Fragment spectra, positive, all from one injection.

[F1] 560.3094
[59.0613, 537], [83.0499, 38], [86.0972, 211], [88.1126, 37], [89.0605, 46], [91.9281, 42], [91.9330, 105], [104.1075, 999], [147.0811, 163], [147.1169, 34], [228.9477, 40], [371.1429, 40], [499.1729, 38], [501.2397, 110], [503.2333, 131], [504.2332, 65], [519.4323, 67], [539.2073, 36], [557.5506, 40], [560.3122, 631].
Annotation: A weak lead: LPC 18:1, C26H52NO7P, [M+K]+. A better scan would help confirm this. (p = 0.68). tR 241 s.
Peak formulas, by exact mass: 86.0972 = C5H12N+; 104.1075 = C5H14NO+; 147.0811 = C10H11O+; 501.2397 = C23H43KO7P+ (C3H9N lost); 560.3122 = precursor

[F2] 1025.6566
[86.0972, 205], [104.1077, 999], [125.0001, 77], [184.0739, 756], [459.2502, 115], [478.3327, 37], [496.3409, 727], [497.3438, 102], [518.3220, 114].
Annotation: By mass alone: 104.1077 C5H14NO+, 86.0972 C5H12N+. tR 234 s.

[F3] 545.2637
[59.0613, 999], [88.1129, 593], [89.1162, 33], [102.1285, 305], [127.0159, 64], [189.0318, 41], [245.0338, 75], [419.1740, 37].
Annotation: By mass alone: 102.1285 C6H16N+, 88.1129 C5H14N+, 59.0613 C2H7N2+. tR 151 s.

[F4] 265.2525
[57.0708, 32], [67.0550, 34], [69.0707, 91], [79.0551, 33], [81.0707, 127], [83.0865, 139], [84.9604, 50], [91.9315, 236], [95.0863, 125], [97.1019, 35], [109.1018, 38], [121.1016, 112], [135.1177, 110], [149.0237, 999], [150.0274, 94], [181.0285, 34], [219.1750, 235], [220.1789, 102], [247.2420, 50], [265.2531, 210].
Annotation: Best ion formula, uncertain: C18H33O+. May be an in-source fragment. Some main peaks are unassigned, so the spectrum may be mixed. tR 182 s.

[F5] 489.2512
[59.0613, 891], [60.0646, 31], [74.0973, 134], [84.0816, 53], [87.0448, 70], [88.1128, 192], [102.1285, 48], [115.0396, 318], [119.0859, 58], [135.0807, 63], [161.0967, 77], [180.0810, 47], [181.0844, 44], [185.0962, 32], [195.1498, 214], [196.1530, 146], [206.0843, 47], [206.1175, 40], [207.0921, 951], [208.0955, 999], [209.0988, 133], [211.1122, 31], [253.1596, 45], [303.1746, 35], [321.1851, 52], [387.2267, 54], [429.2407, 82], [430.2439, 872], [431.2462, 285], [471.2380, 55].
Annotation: By mass alone: 119.0859 C9H11+, 115.0396 C5H7O3+, 88.1128 C5H14N+, 87.0448 C4H7O2+, 84.0816 C5H10N+, 74.0973 C4H12N+, 59.0613 C2H7N2+. tR 117 s.

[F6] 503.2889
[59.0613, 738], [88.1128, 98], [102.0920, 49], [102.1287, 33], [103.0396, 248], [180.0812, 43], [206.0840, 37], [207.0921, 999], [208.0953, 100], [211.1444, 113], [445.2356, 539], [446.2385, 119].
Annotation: By mass alone: 103.0396 C4H7O3+, 88.1128 C5H14N+, 59.0613 C2H7N2+. tR 108 s.

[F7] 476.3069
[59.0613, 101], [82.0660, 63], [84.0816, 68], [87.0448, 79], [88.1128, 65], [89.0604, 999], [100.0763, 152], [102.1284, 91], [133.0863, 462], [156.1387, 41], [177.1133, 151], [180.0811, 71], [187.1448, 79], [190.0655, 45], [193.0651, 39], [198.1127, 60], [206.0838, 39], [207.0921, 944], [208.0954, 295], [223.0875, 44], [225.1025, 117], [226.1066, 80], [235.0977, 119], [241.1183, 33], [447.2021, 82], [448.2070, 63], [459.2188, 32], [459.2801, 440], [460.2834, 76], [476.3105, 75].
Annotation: Likely decaethylene glycol, OCCOCCOCCOCCOCCOCCOCCOCCOCCOCCO (C20H42O11, [M+NH4]+). (p = 0.85). tR 105 s.
Peak formulas, by exact mass: 87.0448 = C4H7O2+; 89.0604 = C4H9O2+; 133.0863 = C6H13O3+; 156.1387 = C9H18NO+; 177.1133 = C8H17O4+; 180.0811 = C13H10N+; 198.1127 = C10H16NO3+; 225.1025 = C11H15NO4+•; 235.0977 = C13H15O4+; 459.2801 = C20H43O11+ (NH3 lost); 476.3105 = precursor
Possible structures for C20H42O11 [M+NH4]+ (probability): decaethylene glycol, OCCOCCOCCOCCOCCOCCOCCOCCOCCOCCO: 85%; other: 15%

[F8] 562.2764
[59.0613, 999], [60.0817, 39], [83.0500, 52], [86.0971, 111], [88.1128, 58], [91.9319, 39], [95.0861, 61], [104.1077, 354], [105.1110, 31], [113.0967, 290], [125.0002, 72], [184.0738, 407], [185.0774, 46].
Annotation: By mass alone: 104.1077 C5H14NO+, 95.0861 C7H11+, 88.1128 C5H14N+, 86.0971 C5H12N+, 59.0613 C2H7N2+. tR 161 s.

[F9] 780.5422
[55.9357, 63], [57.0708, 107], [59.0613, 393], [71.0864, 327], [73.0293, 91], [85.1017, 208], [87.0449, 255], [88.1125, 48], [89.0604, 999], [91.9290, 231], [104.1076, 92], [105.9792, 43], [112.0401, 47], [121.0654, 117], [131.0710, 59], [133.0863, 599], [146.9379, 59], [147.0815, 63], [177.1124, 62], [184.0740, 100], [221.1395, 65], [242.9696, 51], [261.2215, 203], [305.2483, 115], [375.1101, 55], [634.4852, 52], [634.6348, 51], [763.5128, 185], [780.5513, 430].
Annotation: Best ion formula, uncertain: C40H78NO13+. (p = 0.66). tR 196 s.
Peak formulas, by exact mass: 57.0708 = C4H9+; 71.0864 = C5H11+; 73.0293 = C3H5O2+; 85.1017 = C6H13+; 87.0449 = C4H7O2+; 89.0604 = C4H9O2+; 121.0654 = C8H9O+; 131.0710 = C6H11O3+; 133.0863 = C6H13O3+; 147.0815 = C10H11O+; 177.1124 = C8H17O4+; 221.1395 = C10H21O5+; 261.2215 = C18H29O+; 305.2483 = C20H33O2+; 780.5513 = precursor

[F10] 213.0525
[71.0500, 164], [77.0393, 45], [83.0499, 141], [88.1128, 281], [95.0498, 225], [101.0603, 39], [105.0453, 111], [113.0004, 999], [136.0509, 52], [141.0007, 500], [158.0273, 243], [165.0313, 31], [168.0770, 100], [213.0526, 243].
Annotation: C6H14O6P+; most likely C6H13O6P as [M+H]+. No structure assigned. Likely class: Organic phosphoric acids and derivatives. (p = 0.82). tR 104 s.
Peak formulas, by exact mass: 71.0500 = C4H7O+; 77.0393 = C6H5+; 83.0499 = C5H7O+; 95.0498 = C6H7O+; 113.0004 = CH6O4P+; 213.0526 = precursor
Possible structures for C6H13O6P [M+H]+ (probability): COP(=O)(O)OC1CCOC1CO: 18%; COP1(=O)OCC(CO)(CO)CO1 (in silico): 7%; (3-hydroxyoxolan-2-yl)methyl methyl hydrogen phosphate, COP(=O)(O)OCC1OCCC1O: 6%; other: 69%

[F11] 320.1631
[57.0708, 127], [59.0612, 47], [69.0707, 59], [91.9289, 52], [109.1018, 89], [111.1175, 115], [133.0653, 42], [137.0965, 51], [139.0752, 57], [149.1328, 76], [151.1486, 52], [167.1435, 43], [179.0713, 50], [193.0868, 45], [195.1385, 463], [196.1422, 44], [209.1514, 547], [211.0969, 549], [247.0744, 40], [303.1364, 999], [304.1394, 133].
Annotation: By mass alone: 151.1486 C11H19+, 149.1328 C11H17+, 111.1175 C8H15+, 109.1018 C8H13+, 69.0707 C5H9+, 57.0708 C4H9+. tR 157 s.

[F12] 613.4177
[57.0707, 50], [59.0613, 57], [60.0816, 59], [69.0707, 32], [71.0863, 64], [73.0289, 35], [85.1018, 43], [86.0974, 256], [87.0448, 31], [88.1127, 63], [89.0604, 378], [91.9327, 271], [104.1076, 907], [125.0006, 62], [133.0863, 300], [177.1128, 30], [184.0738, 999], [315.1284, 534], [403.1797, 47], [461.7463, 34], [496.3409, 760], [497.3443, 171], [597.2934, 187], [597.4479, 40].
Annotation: By mass alone: 104.1076 C5H14NO+, 89.0604 C4H9O2+, 88.1127 C5H14N+, 86.0974 C5H12N+, 71.0863 C5H11+, 60.0816 C3H10N+, 59.0613 C2H7N2+. tR 233 s.

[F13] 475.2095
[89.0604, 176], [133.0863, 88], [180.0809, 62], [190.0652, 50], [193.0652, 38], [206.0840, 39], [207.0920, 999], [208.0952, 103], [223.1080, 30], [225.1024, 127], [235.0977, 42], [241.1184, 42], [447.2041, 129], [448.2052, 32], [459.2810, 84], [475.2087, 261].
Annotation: C25H27N6O4+; most likely C25H26N6O4 as [M+H]+. No structure assigned. (p = 0.86). tR 98 s.
Peak formulas, by exact mass: 180.0809 = C13H10N+; 190.0652 = C14H8N+; 207.0920 = C14H11N2+; 475.2087 = precursor
Possible structures for C25H26N6O4 [M+H]+ (probability): O=C(O)CCCC1=NC2(CCC(O)C2)C(=O)N1Cc1ccc(-c2ccccc2-c2nn[nH]n2)cc1: 27%; other: 73%

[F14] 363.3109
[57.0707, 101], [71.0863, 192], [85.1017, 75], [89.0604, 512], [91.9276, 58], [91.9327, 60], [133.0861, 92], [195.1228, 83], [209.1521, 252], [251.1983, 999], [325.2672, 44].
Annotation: The ion is C20H43O5+. tR 251 s.

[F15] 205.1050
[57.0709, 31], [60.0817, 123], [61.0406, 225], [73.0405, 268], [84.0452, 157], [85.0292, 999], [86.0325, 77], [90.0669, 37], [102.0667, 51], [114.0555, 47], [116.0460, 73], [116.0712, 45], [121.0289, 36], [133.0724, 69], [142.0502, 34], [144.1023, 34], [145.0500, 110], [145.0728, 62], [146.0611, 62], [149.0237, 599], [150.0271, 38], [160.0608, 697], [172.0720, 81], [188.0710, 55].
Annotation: C5H13N6O3+; most likely C5H12N6O3 as [M+H]+. No structure assigned. A better scan would help confirm this. (p = 0.91). tR 97 s.
Peak formulas, by exact mass: 73.0405 = C2H5N2O+; 102.0667 = C3H8N3O+; 116.0460 = C3H6N3O2+ (C2H7N3O lost); 145.0728 = C4H9N4O2+ (CH4N2O lost)
Possible structures for C5H12N6O3 [M+H]+ (probability): Dimethylene triurea, NC(=O)NCNC(=O)NCNC(N)=O: 18%; NC(=O)NCN(CNC(N)=O)C(N)=O (in silico): 7%; other: 75%

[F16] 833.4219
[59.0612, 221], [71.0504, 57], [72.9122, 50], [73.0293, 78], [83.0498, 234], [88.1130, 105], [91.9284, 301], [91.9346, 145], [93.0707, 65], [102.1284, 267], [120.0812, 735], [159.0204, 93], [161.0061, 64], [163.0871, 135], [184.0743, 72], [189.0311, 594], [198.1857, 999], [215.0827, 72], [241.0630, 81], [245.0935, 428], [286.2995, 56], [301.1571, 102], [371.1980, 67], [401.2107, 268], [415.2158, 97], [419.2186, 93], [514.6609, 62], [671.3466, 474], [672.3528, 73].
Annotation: By mass alone: 120.0812 C8H10N+, 102.1284 C6H16N+, 93.0707 C7H9+, 88.1130 C5H14N+, 73.0293 C3H5O2+, 71.0504 C4H7O+, 59.0612 C2H7N2+. tR 252 s.

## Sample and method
Organism: Homo sapiens
Acquired on: Q-Exactive
Preparation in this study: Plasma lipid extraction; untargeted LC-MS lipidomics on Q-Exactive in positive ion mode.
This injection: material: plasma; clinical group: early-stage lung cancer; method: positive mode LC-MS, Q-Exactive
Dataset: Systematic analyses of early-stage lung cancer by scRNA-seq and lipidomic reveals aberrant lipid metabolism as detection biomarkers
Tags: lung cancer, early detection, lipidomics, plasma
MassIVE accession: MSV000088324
